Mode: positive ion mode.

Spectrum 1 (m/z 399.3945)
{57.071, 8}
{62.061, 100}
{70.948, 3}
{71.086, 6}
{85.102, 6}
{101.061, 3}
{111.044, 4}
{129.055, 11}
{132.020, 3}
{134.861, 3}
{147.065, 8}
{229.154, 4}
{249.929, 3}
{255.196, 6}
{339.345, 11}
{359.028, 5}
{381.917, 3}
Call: By mass alone: 85.102 C6H13+, 71.086 C5H11+. Retention time: 784 s.

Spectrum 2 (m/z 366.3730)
{57.071, 8} <C4H9+>
{65.086, 5}
{69.071, 8} <C5H9+>
{71.086, 7} <C5H11+>
{81.070, 7} <C6H9+>
{83.086, 13} <C6H11+>
{95.086, 16} <C7H11+>
{97.102, 13} <C7H13+>
{110.904, 6}
{111.117, 7} <C8H15+>
{114.091, 10} <C6H12NO+>
{123.116, 7}
{131.929, 6}
{132.038, 6}
{149.133, 6} <C11H17+>
{170.154, 6} <C10H20NO+ (loss of C14H28)>
{197.103, 5}
{331.335, 11}
{349.346, 27}
{366.374, 100} <C24H48NO+ (precursor)>
Call: Best ion formula, uncertain: C24H48NO+. The call may need more than this one scan. Confidence 0.61. Retention time: 785 s.

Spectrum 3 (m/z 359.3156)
{57.034, 5} <C3H5O+>
{57.071, 38} <C4H9+>
{65.052, 2}
{67.055, 6} <C5H7+>
{69.071, 8} <C5H9+>
{70.925, 2}
{70.939, 2}
{71.086, 36} <C5H11+>
{75.045, 3}
{81.071, 21} <C6H9+>
{83.086, 17} <C6H11+>
{85.102, 28} <C6H13+>
{95.086, 27} <C7H11+>
{97.102, 19} <C7H13+>
{99.117, 3}
{101.974, 2}
{109.102, 25} <C8H13+>
{111.117, 13} <C8H15+>
{113.132, 2}
{123.117, 13} <C9H15+>
{125.132, 4}
{131.869, 3}
{131.939, 3}
{137.133, 9} <C10H17+>
{151.148, 4}
{196.936, 3}
{197.064, 3}
{197.082, 2}
{197.130, 3}
{249.258, 4}
{267.268, 31}
{285.279, 10}
{325.684, 3}
{341.305, 100}
{350.757, 3}
{359.312, 5}
Call: Probably MG 18:0, C21H42O4, as [M+H]+. Confidence 0.75. Retention time: 788 s.

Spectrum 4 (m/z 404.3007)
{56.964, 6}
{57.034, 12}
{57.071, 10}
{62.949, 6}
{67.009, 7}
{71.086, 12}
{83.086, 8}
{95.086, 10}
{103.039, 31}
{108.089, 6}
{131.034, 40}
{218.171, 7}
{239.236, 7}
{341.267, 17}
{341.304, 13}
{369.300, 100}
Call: By mass alone: 103.039 C4H7O3+, 95.086 C7H11+, 83.086 C6H11+, 71.086 C5H11+. Retention time: 797 s.

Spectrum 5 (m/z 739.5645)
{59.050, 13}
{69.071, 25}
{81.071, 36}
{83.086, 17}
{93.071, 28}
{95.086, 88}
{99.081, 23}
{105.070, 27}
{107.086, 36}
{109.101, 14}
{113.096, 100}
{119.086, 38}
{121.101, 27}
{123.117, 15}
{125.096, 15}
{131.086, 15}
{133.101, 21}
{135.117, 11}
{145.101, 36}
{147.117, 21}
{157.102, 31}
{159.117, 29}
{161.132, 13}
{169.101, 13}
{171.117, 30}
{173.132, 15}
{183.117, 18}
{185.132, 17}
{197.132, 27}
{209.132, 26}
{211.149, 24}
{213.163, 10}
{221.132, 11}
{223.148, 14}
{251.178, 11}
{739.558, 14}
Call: By mass alone: 157.102 C12H13+, 135.117 C10H15+, 131.086 C10H11+, 123.117 C9H15+, 119.086 C9H11+, 113.096 C7H13O+, 109.101 C8H13+, 107.086 C8H11+, 105.070 C8H9+, 99.081 C6H11O+, 95.086 C7H11+, 93.071 C7H9+, 83.086 C6H11+, 81.071 C6H9+, 69.071 C5H9+, 59.050 C3H7O+. Retention time: 798 s.

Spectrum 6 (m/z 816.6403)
{57.034, 32} <C3H5O+>
{59.050, 100} <C3H7O+>
{70.898, 5}
{70.926, 5}
{70.955, 5}
{71.086, 10} <C5H11+>
{87.045, 16} <C4H7O2+>
{89.060, 27} <C4H9O2+>
{99.081, 10} <C6H11O+>
{101.096, 12} <C6H13O+>
{108.086, 9}
{110.842, 5}
{115.075, 16} <C6H11O2+>
{117.091, 41} <C6H13O2+>
{133.086, 23} <C6H13O3+>
{157.122, 10} <C9H17O2+>
{175.133, 35} <C9H19O3+>
{177.112, 8} <C8H17O4+>
{186.876, 5}
{197.037, 7}
{233.175, 19}
{235.198, 5}
{291.217, 6} <C15H31O5+>
{325.909, 6}
{373.957, 6}
{453.840, 6}
{506.769, 5}
{612.944, 6}
{678.336, 6}
{698.664, 6}
{712.741, 8}
{816.637, 24} <C42H90NO13+ (precursor)>
Call: C42H90NO13+; most likely C42H86O13 as [M+NH4]+. No structure assigned. Class: Organooxygen compounds. A better scan would help confirm this. Confidence 0.90. Retention time: 801 s.
Possible structures for C42H86O13 [M+NH4]+ (probability): CCCCCCCCCCCCCCCCCCOCCOCCOCCOCCOCCOCCOCCOCCOCCOCCOCCOCCO (30%) | none of these (70%)

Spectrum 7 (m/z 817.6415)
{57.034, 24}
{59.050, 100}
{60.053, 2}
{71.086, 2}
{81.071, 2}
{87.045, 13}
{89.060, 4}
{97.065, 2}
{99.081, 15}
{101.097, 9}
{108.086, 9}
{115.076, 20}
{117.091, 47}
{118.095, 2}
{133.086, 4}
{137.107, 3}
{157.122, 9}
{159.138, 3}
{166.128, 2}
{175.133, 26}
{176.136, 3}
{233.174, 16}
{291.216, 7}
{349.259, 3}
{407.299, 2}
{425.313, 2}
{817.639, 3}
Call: By mass alone: 117.091 C6H13O2+, 115.076 C6H11O2+, 101.097 C6H13O+, 99.081 C6H11O+, 87.045 C4H7O2+. Retention time: 802 s.

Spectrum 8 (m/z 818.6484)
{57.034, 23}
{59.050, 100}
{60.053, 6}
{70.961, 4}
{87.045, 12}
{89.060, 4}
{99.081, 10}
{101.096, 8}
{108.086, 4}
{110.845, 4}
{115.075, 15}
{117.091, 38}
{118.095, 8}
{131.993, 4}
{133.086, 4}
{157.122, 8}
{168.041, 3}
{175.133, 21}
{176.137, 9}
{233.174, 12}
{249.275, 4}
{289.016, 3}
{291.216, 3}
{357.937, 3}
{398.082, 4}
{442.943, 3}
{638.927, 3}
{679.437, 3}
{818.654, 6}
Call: By mass alone: 117.091 C6H13O2+, 101.096 C6H13O+, 99.081 C6H11O+, 87.045 C4H7O2+. Retention time: 805 s.

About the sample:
Organism or sample type: Natronolimnobius innermongolicus
Mass spectrometer: Q Exactive
Study design: Intact polar lipids of haloarchaea isolated from hypersaline lakes were profiled by LC-MS/MS. Each species or strain was run once, so the design compares organisms without replicates.
Sample: strain: JCM 12255; material: archaeal cells, intact polar lipids
Data set: Lipidome of archaea From Hypersaline Lakes1
